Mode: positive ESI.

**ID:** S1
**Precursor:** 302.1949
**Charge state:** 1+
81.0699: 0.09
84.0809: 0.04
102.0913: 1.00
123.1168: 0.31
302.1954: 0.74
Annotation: Tentatively CC1(C)CC(OC(=O)CCC(=O)O)CC(C)(C)N1CCO (C15H27NO5, [M+H]+). (p = 0.55). Eluted at 0.7 min.
Structure candidates for C15H27NO5 [M+H]+, most likely first: CC1(C)CC(OC(=O)CCC(=O)O)CC(C)(C)N1CCO (55%); CC1(C)CC(O)CC(C)(C)N1CCOC(=O)CCC(=O)O (7%); CCON1C(C)(C)CC(OC(=O)CCC(=O)O)CC1(C)C (3%); none of these (35%)

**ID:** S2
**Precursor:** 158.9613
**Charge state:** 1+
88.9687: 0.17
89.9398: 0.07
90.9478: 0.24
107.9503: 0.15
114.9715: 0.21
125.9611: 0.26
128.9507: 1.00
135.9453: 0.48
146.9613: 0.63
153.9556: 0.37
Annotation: Reads as inorganic or metal-containing ion. (p = 0.80). Eluted at 0.7 min.

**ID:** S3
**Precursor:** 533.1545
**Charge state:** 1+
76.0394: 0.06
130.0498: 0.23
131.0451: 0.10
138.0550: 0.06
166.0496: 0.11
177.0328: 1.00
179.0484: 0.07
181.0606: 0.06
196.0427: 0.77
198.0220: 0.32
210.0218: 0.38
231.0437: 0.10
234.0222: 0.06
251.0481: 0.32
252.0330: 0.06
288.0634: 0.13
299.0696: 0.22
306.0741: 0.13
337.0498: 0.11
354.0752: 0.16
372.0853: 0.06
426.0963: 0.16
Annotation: C20H29N4O11S+; most likely C20H28N4O11S as [M+H]+. No structure assigned. Class: Carboxylic acids and derivatives. (p = 0.81). Eluted at 0.8 min.

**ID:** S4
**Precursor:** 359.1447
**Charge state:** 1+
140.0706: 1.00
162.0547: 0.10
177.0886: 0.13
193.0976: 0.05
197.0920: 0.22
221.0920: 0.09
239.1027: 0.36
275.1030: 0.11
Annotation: Precursor loses C6H10O5 to 197.0920. Ranked ion formulas (unconfirmed): C15H23N2O8+ 0.79. Assuming C15H23N2O8+: assigned ions: 239.1027 C11H15N2O4+, 197.0920 C9H13N2O3+, 140.0706 C7H10NO2+. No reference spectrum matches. Eluted at 0.8 min.

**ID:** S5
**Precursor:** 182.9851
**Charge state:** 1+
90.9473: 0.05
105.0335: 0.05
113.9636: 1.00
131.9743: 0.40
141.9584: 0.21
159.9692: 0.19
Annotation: Reads as inorganic or metal-containing ion. (p = 0.80). Eluted at 0.8 min.

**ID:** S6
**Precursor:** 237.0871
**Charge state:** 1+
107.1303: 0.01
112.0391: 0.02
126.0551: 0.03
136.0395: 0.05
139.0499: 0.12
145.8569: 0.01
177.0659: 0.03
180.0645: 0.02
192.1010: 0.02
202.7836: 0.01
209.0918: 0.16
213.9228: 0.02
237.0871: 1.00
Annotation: Precursor loses CO to 209.0918, C2H4O2 to 177.0659. Ion formula C11H13N2O4+; adduct and structure open. This scan alone may not settle the call. (p = 0.97). Eluted at 0.8 min.

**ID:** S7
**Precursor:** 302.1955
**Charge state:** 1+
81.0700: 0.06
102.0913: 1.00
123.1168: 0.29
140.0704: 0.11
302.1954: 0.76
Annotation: Tentatively CC1(C)CC(OC(=O)CCC(=O)O)CC(C)(C)N1CCO (C15H27NO5, [M+H]+). (p = 0.65). Eluted at 0.9 min.
Structure candidates for C15H27NO5 [M+H]+, most likely first: CC1(C)CC(OC(=O)CCC(=O)O)CC(C)(C)N1CCO (65%); CC1(C)CC(O)CC(C)(C)N1CCOC(=O)CCC(=O)O (5%); CCON1C(C)(C)CC(OC(=O)CCC(=O)O)CC1(C)C (4%); CC(O)N1C(C)(C)CC(OC(=O)CCC(=O)O)CC1(C)C (3%); none of these (23%)

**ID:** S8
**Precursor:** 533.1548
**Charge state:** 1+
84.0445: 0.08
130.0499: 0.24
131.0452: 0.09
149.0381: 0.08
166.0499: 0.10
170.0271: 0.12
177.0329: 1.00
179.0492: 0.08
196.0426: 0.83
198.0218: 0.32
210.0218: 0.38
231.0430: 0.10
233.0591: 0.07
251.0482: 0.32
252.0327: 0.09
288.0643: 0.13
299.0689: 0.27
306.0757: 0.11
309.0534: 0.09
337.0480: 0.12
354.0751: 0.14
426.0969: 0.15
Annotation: C20H29N4O11S+; most likely C20H28N4O11S as [M+H]+. No structure assigned. Class: Carboxylic acids and derivatives. (p = 0.81). Eluted at 0.9 min.

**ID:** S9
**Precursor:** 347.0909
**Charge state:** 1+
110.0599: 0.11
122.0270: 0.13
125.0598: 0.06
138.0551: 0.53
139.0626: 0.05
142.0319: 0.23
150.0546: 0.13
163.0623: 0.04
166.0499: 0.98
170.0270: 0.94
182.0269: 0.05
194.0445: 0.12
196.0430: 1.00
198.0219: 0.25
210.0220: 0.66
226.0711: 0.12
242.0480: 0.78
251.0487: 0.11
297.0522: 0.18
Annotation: C13H19N2O7S+; most likely C13H18N2O7S as [M+H]+. No structure assigned. (p = 0.86). Eluted at 0.9 min.

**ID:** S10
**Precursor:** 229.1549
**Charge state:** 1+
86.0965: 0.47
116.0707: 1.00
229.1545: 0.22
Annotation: [M+H]+ of C11H20N2O3; a weak lead is H-Ile-Pro-OH, CCC(C)C(N)C(=O)N1CCCC1C(=O)O or something close to it. Class: Carboxylic acids and derivatives. (p = 0.62). Eluted at 0.9 min.
Structure candidates for C11H20N2O3 [M+H]+, most likely first: H-Ile-Pro-OH, CCC(C)C(N)C(=O)N1CCCC1C(=O)O (40%); Leucylproline, CC(C)CC(N)C(=O)N1CCCC1C(=O)O (13%); none of these (47%)

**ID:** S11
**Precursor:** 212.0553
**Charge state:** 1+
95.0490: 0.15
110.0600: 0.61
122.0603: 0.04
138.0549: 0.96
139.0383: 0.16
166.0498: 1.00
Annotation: Precursor loses CH2O2 to 166.0498, C2H2O3 to 138.0549. Likely DIMBOA, COc1ccc2c(c1)OC(O)C(=O)N2O (C9H9NO5, [M+H]+). (p = 0.71). Eluted at 0.9 min.
Structure candidates for C9H9NO5 [M+H]+, most likely first: DIMBOA, COc1ccc2c(c1)OC(O)C(=O)N2O (71%); 2,5-dihydroxy-7-methoxy-4H-1,4-benzoxazin-3-one, COc1cc(O)c2c(c1)OC(O)C(=O)N2 (3%); none of these (26%)

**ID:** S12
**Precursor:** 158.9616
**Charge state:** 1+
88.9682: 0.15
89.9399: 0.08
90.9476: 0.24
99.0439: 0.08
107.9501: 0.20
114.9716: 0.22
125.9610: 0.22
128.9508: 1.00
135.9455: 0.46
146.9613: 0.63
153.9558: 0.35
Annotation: Reads as inorganic or metal-containing ion. (p = 0.80). Eluted at 0.9 min.

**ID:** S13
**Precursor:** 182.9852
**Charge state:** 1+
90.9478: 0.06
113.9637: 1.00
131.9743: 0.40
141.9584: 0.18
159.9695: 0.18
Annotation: Reads as inorganic or metal-containing ion. (p = 0.80). Eluted at 0.9 min.

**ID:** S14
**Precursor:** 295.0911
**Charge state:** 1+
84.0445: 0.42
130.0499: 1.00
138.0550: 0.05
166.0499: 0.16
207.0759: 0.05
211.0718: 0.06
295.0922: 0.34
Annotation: Fragment formulas: 130.0499 C5H8NO3+, 84.0445 C4H6NO+. C13H15N2O6+; most likely C13H14N2O6 as [M+H]+. No structure assigned. (p = 0.72). Eluted at 0.9 min.

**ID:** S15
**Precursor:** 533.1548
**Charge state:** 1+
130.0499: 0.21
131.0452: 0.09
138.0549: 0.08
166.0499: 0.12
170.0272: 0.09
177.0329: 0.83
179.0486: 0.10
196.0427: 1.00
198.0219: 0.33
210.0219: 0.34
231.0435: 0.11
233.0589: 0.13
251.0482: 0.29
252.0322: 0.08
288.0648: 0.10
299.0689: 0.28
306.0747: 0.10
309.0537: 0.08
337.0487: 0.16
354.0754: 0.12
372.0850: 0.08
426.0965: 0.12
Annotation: Fragments: 210.0219 C9H8NO3S+, 198.0219 C8H8NO3S+, 196.0427 C9H10NO2S+. C20H29N4O11S+; most likely C20H28N4O11S as [M+H]+. No structure assigned. Class: Carboxylic acids and derivatives. (p = 0.81). Eluted at 1.0 min.

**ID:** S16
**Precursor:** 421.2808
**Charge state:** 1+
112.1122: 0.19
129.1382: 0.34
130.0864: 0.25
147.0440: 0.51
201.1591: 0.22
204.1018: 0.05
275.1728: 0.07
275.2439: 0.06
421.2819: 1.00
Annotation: C22H37N4O4+; most likely C22H36N4O4 as [M+H]+. No structure assigned. (p = 0.89). Eluted at 1.0 min.

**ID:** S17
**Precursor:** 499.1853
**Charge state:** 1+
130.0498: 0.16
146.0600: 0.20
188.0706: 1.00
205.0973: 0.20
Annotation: Ion formula probably C24H27N4O8+. (p = 0.72). Eluted at 1.0 min.

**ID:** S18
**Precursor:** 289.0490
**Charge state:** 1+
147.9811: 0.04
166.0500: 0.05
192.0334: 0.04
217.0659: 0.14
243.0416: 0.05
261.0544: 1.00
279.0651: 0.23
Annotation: Precursor loses CO to 261.0544. Ranked ion formulas (unconfirmed): C10H13N2O6S+ 0.61. The first would be C10H12N2O6S as [M+H]+. Assuming C10H13N2O6S+: assigned ions: 261.0544 C9H13N2O5S+, 192.0334 C6H10NO4S+, 166.0500 C8H8NO3+. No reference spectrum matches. Eluted at 1.1 min.

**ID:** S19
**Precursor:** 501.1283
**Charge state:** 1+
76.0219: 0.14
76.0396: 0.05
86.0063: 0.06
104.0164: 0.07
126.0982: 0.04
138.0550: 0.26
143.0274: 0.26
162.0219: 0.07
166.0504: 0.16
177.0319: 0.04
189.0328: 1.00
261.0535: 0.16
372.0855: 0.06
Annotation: Ion formula probably C19H25N4O10S+. (p = 0.64). Eluted at 1.1 min.

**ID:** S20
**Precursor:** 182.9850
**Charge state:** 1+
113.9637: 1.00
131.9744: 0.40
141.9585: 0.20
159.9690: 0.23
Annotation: Reads as inorganic or metal-containing ion. (p = 0.80). Eluted at 1.1 min.

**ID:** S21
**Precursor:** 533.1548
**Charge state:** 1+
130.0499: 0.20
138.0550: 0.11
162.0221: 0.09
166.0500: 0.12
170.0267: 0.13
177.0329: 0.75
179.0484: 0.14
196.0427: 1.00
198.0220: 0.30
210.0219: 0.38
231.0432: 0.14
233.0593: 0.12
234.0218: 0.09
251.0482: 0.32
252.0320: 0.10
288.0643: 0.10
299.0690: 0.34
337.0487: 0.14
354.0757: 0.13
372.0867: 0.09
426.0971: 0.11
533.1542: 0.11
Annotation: Fragment formulas: 299.0690 C12H15N2O5S+, 210.0219 C9H8NO3S+, 196.0427 C9H10NO2S+. C20H29N4O11S+; most likely C20H28N4O11S as [M+H]+. No structure assigned. Class: Carboxylic acids and derivatives. (p = 0.81). Eluted at 1.1 min.

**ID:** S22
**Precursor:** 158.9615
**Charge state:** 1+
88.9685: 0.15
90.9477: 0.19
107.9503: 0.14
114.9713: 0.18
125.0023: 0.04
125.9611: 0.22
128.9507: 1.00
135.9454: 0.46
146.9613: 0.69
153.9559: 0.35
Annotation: Reads as inorganic or metal-containing ion. (p = 0.80). Eluted at 1.1 min.

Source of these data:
Sample origin: Zea mays, Bacillus subtilis
MS platform: Q-Exactive
Preparation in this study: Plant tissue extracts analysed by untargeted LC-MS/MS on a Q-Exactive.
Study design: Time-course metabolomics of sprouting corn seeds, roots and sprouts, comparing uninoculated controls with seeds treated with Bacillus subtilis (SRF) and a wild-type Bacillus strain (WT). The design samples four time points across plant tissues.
This injection: time: time point T1; material: root
Data set: Corn Time Laps II
